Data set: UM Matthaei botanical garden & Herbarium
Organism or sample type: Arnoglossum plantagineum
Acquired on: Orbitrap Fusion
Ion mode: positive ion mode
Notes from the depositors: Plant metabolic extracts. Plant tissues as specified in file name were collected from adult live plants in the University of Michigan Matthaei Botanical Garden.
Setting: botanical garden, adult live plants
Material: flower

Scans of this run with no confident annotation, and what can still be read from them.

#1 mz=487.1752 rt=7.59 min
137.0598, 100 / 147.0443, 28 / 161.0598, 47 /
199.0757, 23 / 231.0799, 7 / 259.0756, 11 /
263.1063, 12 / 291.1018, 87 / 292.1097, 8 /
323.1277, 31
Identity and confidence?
Ion C29H27O7+, likely [M+H]+ of C29H26O7; structure open.

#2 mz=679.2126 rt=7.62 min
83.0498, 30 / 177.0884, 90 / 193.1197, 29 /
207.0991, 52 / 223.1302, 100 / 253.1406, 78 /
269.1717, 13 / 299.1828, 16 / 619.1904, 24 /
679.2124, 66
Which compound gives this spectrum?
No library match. No formula scored well. Losses from the precursor: C2H4O2 to 619.1904. By mass alone: 83.0498 C5H7O+.

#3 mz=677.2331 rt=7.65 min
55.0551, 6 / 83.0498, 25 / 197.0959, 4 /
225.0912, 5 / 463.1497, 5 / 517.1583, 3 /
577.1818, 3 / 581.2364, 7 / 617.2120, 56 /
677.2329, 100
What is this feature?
Main product ions: 617.2120 C30H39ClNaO10+, 463.1497 C22H29ClNaO7+, 225.0912 C15H13O2+, 197.0959 C14H13O+, 83.0498 C5H7O+, 55.0551 C4H7+. Ion C32H43ClNaO12+, likely [M+Na]+ of C32H43ClO12; structure open.

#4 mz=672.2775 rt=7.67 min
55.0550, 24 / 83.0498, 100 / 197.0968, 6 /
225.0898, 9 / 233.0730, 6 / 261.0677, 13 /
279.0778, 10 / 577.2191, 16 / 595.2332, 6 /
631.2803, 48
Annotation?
Ion C32H47ClNO12+, likely [M+NH4]+ of C32H43ClO12; structure open. This ion alone may not settle the call.

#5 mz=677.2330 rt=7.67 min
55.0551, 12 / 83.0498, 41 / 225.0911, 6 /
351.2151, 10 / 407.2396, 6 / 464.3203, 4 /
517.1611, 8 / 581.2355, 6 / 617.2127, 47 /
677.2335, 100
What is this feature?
Ion C32H43ClNaO12+, likely [M+Na]+ of C32H43ClO12; structure open.

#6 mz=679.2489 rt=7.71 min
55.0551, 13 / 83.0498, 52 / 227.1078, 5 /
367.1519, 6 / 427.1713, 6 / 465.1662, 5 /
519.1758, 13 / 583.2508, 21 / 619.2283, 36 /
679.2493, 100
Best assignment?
Ion C32H45ClNaO12+, likely [M+Na]+ of C32H45ClO12; structure open.

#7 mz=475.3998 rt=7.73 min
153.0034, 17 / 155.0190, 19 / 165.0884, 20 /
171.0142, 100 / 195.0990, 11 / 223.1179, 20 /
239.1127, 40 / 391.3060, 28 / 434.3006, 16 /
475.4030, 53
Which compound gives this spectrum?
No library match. No formula scored well.

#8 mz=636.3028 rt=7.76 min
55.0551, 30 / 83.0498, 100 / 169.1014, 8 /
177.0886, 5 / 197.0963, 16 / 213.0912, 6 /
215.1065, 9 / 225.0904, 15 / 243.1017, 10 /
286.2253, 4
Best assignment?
Best ion formula, uncertain: C32H46NO12+. This ion alone may not settle the call.

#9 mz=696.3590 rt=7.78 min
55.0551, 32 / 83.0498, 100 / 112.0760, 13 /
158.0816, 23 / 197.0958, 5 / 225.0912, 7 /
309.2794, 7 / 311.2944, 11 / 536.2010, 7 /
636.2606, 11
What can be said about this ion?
Best ion formula, uncertain: C35H54NO13+. This scan alone may not settle the call.

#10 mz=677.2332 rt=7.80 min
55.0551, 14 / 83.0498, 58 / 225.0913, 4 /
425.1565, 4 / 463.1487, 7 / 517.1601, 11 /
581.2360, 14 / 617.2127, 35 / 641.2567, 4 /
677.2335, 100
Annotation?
Ion C32H43ClNaO12+, likely [M+Na]+ of C32H43ClO12; structure open.

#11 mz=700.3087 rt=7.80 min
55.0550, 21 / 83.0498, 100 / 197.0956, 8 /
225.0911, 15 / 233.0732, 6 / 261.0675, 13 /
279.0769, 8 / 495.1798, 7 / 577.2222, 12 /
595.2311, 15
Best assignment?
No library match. No formula scored well. By mass alone: 83.0498 C5H7O+, 55.0550 C4H7+.

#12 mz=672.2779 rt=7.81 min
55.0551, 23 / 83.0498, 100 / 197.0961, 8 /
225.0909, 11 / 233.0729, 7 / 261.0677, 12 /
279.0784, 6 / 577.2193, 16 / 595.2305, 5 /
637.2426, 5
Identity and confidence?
Ion C32H47ClNO12+, likely [M+NH4]+ of C32H43ClO12; structure open. This ion alone may not settle the call.

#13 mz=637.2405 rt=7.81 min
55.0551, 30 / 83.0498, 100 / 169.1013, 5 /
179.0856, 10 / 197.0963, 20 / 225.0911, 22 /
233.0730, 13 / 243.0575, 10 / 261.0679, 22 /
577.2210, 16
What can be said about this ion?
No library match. Tentative formulas, best first: C31H42O12P+ (100% of fragment height). Losses from the precursor: C2H4O2 to 577.2210. By mass alone: 83.0498 C5H7O+, 55.0551 C4H7+.

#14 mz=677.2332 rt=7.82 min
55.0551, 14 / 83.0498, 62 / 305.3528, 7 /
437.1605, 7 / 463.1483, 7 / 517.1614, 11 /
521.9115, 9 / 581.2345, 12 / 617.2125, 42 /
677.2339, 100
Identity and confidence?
Ion C32H43ClNaO12+, likely [M+Na]+ of C32H43ClO12; structure open.

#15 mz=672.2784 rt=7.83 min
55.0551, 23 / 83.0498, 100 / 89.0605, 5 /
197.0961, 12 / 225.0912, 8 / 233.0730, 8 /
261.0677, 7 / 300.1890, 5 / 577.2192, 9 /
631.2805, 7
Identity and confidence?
Ion C32H47ClNO12+, likely [M+NH4]+ of C32H43ClO12; structure open. This ion alone may not settle the call.

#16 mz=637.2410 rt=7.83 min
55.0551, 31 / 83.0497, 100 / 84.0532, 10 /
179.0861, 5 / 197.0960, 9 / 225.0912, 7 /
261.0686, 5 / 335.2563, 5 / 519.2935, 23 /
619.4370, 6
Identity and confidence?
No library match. No formula scored well. By mass alone: 83.0497 C5H7O+, 55.0551 C4H7+.

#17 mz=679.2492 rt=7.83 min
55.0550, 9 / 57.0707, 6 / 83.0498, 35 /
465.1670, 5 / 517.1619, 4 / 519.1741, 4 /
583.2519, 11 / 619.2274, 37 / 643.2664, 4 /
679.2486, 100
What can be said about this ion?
Ion C32H45ClNaO12+, likely [M+Na]+ of C32H45ClO12; structure open.

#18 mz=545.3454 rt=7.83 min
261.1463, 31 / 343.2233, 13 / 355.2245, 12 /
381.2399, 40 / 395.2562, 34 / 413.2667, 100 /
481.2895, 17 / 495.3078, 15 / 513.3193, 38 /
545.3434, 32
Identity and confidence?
Ion C30H50NaO7+, likely [M+Na]+ of C30H50O7; structure open.

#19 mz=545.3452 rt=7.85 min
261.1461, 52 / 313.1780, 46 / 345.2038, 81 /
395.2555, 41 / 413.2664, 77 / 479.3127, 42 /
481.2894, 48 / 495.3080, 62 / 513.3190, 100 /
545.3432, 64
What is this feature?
Ion C30H50NaO7+, likely [M+Na]+ of C30H50O7; structure open.

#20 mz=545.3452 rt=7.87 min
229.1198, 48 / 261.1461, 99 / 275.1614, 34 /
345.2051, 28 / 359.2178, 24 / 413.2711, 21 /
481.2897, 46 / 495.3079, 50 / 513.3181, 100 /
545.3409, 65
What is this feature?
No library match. No formula scored well. Losses from the precursor: CH4O to 513.3181.

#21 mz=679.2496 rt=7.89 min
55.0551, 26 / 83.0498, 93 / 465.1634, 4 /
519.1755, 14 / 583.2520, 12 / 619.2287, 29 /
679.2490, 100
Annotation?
Fragment formulas: 519.1755 C25H33ClNaO8+, 83.0498 C5H7O+, 55.0551 C4H7+. Ion C32H45ClNaO12+, likely [M+Na]+ of C32H45ClO12; structure open.

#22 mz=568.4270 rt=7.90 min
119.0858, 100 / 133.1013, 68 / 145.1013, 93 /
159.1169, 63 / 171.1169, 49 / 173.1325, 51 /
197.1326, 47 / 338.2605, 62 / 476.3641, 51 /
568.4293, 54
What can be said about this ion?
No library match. Tentative formulas, best first: C36H59NO2P+ (100% of fragment height). By mass alone: 173.1325 C13H17+, 171.1169 C13H15+, 159.1169 C12H15+, 145.1013 C11H13+, 133.1013 C10H13+, 119.0858 C9H11+.

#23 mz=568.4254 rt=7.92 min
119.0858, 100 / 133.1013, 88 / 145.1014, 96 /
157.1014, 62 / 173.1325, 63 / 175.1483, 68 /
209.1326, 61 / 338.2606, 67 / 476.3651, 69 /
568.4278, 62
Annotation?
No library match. Tentative formulas, best first: C38H54N3O+ (100% of fragment height). By mass alone: 173.1325 C13H17+, 157.1014 C12H13+, 145.1014 C11H13+, 133.1013 C10H13+, 119.0858 C9H11+.

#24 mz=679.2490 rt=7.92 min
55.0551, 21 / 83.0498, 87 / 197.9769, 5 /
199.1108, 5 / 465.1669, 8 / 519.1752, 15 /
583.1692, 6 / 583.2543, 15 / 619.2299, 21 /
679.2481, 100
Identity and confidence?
Ion C32H45ClNaO12+, likely [M+Na]+ of C32H45ClO12; structure open.

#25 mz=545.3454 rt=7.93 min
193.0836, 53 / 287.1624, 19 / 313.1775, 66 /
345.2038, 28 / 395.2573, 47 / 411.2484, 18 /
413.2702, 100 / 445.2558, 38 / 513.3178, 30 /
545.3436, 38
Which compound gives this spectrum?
Ion C30H50NaO7+, likely [M+Na]+ of C30H50O7; structure open. This scan alone may not settle the call.

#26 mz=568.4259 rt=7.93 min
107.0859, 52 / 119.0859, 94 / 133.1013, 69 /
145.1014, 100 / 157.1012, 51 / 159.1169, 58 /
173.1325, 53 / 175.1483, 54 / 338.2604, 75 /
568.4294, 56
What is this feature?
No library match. Tentative formulas, best first: C38H54N3O+ (100% of fragment height). By mass alone: 173.1325 C13H17+, 159.1169 C12H15+, 157.1012 C12H13+, 145.1014 C11H13+, 133.1013 C10H13+, 119.0859 C9H11+, 107.0859 C8H11+.

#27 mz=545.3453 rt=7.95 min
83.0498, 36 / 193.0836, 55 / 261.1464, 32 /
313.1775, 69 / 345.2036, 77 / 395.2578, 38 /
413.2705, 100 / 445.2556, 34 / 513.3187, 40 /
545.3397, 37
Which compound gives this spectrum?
Best ion formula, uncertain: C30H50NaO7+. This scan alone may not settle the call.

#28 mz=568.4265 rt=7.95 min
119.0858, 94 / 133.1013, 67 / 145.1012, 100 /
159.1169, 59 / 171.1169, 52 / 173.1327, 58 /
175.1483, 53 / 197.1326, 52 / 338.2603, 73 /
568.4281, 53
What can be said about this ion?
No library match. Tentative formulas, best first: C38H54N3O+ (100% of fragment height). By mass alone: 173.1327 C13H17+, 171.1169 C13H15+, 159.1169 C12H15+, 145.1012 C11H13+, 133.1013 C10H13+, 119.0858 C9H11+.

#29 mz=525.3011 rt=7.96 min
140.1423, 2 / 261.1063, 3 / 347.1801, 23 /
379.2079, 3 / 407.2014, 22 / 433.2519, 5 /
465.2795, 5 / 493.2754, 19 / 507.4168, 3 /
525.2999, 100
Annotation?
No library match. No formula scored well. Losses from the precursor: CH4O to 493.2754, C2H4O2 to 465.2795.

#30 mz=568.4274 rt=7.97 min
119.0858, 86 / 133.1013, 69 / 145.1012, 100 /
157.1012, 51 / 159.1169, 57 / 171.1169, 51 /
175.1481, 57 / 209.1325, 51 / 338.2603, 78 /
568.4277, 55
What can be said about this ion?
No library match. Tentative formulas, best first: C36H59NO2P+ (100% of fragment height). By mass alone: 171.1169 C13H15+, 159.1169 C12H15+, 157.1012 C12H13+, 145.1012 C11H13+, 133.1013 C10H13+, 119.0858 C9H11+.
